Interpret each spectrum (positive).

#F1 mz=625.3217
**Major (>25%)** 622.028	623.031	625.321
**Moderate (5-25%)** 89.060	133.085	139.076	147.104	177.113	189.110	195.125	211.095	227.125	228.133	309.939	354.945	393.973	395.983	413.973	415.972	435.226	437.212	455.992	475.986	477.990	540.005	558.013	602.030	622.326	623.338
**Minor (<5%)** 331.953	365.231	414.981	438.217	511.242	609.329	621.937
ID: The ion is C30H50NaO12+. Much of the strong signal is not assigned to this ion. Elutes at 5.5 min.

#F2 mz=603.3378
**Major (>25%)** 189.112 [C9H17O4+]	227.128 [C12H19O4+]	397.222 [C21H33O7+]	415.233 [C21H35O8+]
**Moderate (5-25%)** 97.102 [C7H13+]	111.081 [C7H11O+]	125.097 [C8H13O+]	153.089	171.101 [C9H15O3+]	177.111	190.117	228.131	245.139 [C12H21O5+]	305.172	379.211 [C21H31O6+]	398.225	416.236	549.302	567.318 [C30H47O10+]	585.323	601.374
**Minor (<5%)** 107.081	139.113	143.107	213.115	241.146	259.166	369.229	383.203	401.214	417.232	551.318	568.324	586.330	601.326	603.344 [C30H51O12+ (precursor)]
ID: Tentative composition C30H51O12+. Elutes at 5.3 min.

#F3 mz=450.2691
**Major (>25%)** 125.096 [C8H13O+]	189.112 [C9H17O4+]	227.127 [C12H19O4+]	245.138 [C12H21O5+]	415.231 [C21H35O8+]
**Moderate (5-25%)** 97.103	107.087	123.080 [C8H11O+]	126.100	135.082	151.074	153.090 [C9H13O2+]	171.100	172.108	193.120	228.131	246.142	250.148	263.080	397.221 [C21H33O7+]	416.238
**Minor (<5%)** 161.008	191.115	205.156	211.132	241.136	243.116 [C19H15+]	249.106	252.082	252.136	253.143	268.159	289.148	309.166	333.179	431.236
ID: Tentative composition C21H40NO9+. Elutes at 4.4 min.

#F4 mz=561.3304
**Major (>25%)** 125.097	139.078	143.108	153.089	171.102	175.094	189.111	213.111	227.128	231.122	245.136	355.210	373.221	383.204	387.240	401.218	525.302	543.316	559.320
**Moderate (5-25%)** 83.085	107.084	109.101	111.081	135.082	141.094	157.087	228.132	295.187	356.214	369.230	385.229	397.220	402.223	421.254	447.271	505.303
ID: By mass alone: 109.101 C8H13+, 83.085 C6H11+. No confident formula. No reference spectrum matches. Elutes at 4.9 min.

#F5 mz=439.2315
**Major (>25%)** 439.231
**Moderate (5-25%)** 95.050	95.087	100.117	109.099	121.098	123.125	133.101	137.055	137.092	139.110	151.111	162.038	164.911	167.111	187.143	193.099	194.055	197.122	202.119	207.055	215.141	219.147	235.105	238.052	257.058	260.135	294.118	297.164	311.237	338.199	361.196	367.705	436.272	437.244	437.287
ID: By mass alone: 95.050 C6H7O+. No confident formula. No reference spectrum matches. Elutes at 4.6 min.

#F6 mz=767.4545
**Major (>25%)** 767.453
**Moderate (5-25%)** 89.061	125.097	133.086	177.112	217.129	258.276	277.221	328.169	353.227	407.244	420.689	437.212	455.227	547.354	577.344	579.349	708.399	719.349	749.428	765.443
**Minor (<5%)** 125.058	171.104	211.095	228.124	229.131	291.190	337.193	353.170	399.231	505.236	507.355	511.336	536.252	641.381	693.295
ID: Tentative composition C39H68NaO13+. This ion alone may not settle the call. Elutes at 5.6 min.

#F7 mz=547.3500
**Major (>25%)** 125.097 [C8H13O+]	143.108 [C8H15O2+]	153.089	171.102 [C9H15O3+]	189.112 [C9H17O4+]	217.142	227.128 [C12H19O4+]	245.137 [C12H21O5+]	359.238	369.226 [C20H33O6+]	387.237 [C20H35O7+]	547.358
**Moderate (5-25%)** 81.067	97.102	107.085 [C8H11+]	109.100 [C8H13+]	199.132 [C11H19O3+]	203.107 [C13H15O2+]	246.139	277.181 [C17H25O3+]	293.206	295.192 [C17H27O4+]	311.202	341.230	360.247	370.231	388.240	389.244	401.233	431.290	485.311 [C26H45O8+]	491.322 [C25H47O9+]	511.322	529.338 [C28H49O9+]	530.331	545.342
ID: Ion C28H51O10+, likely [M+H]+ of C28H50O10; structure open. (p = 0.81). Elutes at 5.0 min.

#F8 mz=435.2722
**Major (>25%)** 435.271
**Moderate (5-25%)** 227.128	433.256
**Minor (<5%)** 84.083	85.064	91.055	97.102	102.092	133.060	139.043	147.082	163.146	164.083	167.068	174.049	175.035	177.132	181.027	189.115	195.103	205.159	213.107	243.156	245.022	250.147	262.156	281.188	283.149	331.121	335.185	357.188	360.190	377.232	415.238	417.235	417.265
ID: By mass alone: 97.102 C7H13+, 91.055 C7H7+. No confident formula. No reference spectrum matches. Elutes at 4.5 min.

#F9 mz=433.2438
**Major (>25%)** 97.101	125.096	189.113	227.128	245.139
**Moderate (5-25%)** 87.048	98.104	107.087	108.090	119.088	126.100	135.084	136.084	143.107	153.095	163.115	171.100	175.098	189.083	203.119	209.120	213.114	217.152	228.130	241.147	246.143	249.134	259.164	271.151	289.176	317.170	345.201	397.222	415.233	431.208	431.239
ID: Reads as magnesium adduct ion (MgC18H39N3O5S+). (p = 0.54). Elutes at 4.4 min.

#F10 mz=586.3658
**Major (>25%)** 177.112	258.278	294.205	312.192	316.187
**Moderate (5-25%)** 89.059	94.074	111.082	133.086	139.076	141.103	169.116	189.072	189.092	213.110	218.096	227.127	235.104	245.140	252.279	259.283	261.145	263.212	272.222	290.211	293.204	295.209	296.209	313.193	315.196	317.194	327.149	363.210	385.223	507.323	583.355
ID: By mass alone: 139.076 C8H11O2+, 89.059 C4H9O2+. No confident formula. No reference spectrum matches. Elutes at 5.8 min.

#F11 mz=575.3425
**Major (>25%)** 125.096 [C8H13O+]	153.091 [C9H13O2+]	171.101 [C9H15O3+]	189.112 [C9H17O4+]	227.127 [C12H19O4+]	369.226 [C20H33O6+]	387.238 [C20H35O7+]
**Moderate (5-25%)** 97.102 [C7H13+]	107.087 [C8H11+]	109.077	133.087	135.081 [C9H11O+]	139.111 [C9H15O+]	143.106 [C8H15O2+]	151.074	172.108	190.117	193.121	211.130	213.110	228.106	228.132	245.139 [C12H21O5+]	277.178	277.218 [C18H29O2+]	295.186	311.125	370.230	388.244	389.244	397.221 [C21H33O7+]	415.233 [C21H35O8+]	416.235	539.320 [C29H47O9+]	540.327	557.334 [C29H49O10+]
ID: Tentative composition C29H51O11+. Elutes at 5.1 min.

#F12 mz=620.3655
**Major (>25%)** 125.097 [C8H13O+]	189.112 [C9H17O4+]	227.127 [C12H19O4+]	397.220 [C21H33O7+]	415.235 [C21H35O8+]	540.007
**Moderate (5-25%)** 89.061	97.101 [C7H13+]	133.086	135.081 [C9H11O+]	143.107 [C8H15O2+]	153.091 [C9H13O2+]	171.101 [C9H15O3+]	228.130	241.146	245.139 [C12H21O5+]	269.933	287.949	291.941	323.192	331.954	353.229	379.206	393.970	395.968	398.226	413.971	415.970	416.235	455.991	457.985	475.995	477.989	558.010	585.326 [C30H49O11+]	586.327
ID: Tentative composition C30H54NO12+. Elutes at 5.3 min.

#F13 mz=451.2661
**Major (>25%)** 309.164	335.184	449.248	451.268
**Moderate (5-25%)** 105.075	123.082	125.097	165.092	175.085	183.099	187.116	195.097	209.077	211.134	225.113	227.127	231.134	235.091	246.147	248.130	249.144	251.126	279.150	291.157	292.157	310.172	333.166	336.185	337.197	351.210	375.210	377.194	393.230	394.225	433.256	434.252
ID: Losses from the precursor: H2O to 433.256. By mass alone: 125.097 C8H13O+. No confident formula. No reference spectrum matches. Elutes at 4.1 min.

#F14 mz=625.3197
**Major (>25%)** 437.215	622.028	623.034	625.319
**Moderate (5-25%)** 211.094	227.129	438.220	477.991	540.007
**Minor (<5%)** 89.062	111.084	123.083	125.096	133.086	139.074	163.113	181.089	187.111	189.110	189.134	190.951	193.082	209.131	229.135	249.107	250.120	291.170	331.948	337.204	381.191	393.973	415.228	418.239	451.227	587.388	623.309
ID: The ion is C30H50NaO12+. Elutes at 5.3 min.

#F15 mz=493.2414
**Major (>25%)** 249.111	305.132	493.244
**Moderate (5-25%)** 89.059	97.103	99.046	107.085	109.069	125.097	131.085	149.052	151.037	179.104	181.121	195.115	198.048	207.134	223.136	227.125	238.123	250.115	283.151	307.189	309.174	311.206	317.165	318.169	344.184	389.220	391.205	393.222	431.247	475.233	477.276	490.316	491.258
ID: Losses from the precursor: H2O to 475.233. By mass alone: 131.085 C10H11+, 125.097 C8H13O+, 107.085 C8H11+, 89.059 C4H9O2+. No confident formula. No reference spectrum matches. Elutes at 4.7 min.

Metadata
Sample origin: Homo sapiens
Instrument: maXis
Sample: method: reverse phase C18, ESI positive, maXis Impact HD; material: hand skin swab; treatment: immunosuppressant therapy after organ transplant; clinical group: transplant recipients, chronic illness; extract: methanol 100%; side: Right; time: lab visit
Title: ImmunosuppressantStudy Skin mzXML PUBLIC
